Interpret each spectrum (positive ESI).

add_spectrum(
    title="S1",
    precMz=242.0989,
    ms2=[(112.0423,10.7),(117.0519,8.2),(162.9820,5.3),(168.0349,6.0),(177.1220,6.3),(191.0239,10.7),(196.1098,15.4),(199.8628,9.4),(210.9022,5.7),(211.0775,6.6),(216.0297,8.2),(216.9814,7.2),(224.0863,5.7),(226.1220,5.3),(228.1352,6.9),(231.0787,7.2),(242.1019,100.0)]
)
Ion formula probably C9H17NNaO5+. Another ion of the same compound would help confirm this. Elutes at 40 s.

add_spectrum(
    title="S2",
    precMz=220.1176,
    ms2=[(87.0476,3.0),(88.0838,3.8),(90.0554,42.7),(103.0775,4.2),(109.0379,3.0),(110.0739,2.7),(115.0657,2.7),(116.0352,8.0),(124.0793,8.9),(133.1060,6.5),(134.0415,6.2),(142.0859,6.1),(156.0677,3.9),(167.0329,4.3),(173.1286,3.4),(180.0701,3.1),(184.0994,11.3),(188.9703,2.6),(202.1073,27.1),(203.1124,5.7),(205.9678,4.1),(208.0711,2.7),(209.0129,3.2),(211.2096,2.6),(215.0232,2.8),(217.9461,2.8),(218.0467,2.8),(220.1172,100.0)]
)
Tentatively pantothenic acid, CC(C)(CO)C(O)C(=O)NCCC(=O)O (C9H17NO5, [M+H]+). (p = 0.56). Elutes at 41 s.
Ranked candidates for C9H17NO5 [M+H]+: pantothenic acid, CC(C)(CO)C(O)C(=O)NCCC(=O)O 0.56; 3-[(2,4-dihydroxy-4-methylpentanoyl)amino]propanoic acid, CC(C)(O)CC(O)C(=O)NCCC(=O)O 0.03; something else 0.41

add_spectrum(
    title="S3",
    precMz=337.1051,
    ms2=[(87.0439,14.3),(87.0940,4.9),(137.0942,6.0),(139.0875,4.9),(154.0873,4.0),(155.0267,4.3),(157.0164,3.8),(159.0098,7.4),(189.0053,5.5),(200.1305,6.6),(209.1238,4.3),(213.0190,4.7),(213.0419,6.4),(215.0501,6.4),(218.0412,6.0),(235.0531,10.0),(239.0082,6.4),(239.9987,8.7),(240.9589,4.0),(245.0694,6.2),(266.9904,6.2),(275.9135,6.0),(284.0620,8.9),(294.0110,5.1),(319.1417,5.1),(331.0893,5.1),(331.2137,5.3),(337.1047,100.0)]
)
Ion formula probably C18H18NaO5+. Elutes at 33 s.

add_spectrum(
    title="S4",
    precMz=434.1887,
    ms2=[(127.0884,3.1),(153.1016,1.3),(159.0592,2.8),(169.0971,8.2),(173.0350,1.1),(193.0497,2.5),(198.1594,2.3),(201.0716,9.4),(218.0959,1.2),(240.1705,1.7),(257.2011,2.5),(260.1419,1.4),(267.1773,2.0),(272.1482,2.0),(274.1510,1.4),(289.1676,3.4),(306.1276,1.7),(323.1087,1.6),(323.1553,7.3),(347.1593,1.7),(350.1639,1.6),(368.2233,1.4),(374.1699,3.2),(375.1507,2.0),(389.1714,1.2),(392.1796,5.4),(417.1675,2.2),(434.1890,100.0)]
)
Ion C17H32N5O4S2+, likely [M+H]+ of C17H31N5O4S2; structure open. This scan alone may not settle the call. (p = 0.78). Elutes at 33 s.

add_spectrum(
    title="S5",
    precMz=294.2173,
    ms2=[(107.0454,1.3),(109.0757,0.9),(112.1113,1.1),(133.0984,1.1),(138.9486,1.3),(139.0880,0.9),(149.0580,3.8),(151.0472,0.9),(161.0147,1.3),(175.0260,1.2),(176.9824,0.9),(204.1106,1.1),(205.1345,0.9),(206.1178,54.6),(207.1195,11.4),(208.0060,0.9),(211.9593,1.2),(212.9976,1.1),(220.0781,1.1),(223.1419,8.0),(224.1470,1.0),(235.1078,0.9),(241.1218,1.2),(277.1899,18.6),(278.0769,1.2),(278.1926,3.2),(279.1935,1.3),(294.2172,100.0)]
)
Ion C16H28N3O2+, likely [M+H]+ of C16H27N3O2; structure open. This scan alone may not settle the call. (p = 0.74). Elutes at 32 s.

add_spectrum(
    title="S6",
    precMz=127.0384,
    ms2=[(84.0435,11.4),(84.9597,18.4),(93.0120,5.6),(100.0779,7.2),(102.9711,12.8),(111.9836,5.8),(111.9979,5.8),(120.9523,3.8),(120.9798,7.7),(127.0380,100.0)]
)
Ion formula probably C6H7O3+. This scan alone may not settle the call. Elutes at 43 s.

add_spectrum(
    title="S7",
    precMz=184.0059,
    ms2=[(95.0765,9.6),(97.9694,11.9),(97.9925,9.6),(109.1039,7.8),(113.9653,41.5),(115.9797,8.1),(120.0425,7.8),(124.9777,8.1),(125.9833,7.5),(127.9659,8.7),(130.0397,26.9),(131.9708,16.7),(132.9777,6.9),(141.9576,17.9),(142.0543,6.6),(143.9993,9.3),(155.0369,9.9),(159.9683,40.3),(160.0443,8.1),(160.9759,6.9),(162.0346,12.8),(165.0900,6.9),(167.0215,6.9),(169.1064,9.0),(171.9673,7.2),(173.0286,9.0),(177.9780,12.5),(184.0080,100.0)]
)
Unknown. Elutes at 46 s.

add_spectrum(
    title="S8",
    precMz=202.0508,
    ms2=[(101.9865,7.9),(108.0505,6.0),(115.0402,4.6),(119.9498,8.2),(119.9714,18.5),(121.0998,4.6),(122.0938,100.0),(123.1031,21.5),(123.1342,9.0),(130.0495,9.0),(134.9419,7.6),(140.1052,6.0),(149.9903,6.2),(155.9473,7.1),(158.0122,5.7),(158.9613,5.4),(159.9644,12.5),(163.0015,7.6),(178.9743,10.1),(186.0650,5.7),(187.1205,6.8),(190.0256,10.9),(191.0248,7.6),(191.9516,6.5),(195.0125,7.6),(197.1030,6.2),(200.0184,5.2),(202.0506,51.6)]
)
Tentatively Cyclamate, O=S(=O)(O)NC1CCCCC1 (C6H13NO3S, [M+Na]+). (p = 0.56). Elutes at 52 s.
Ranked candidates for C6H13NO3S [M+Na]+: Cyclamate, O=S(=O)(O)NC1CCCCC1 0.56; cyclopentylmethylsulfamic acid, O=S(=O)(O)NCC1CCCC1 0.03; something else 0.41

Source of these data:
Sample origin: Homo sapiens
Mass spectrometer: impact
Time: day 6
Material: feces
Clinical group: healthy
Method: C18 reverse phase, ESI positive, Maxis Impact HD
Extract: ethanol-water (9:1)
Study: Malawi Legume Study
Tags: Stool, metabolomics
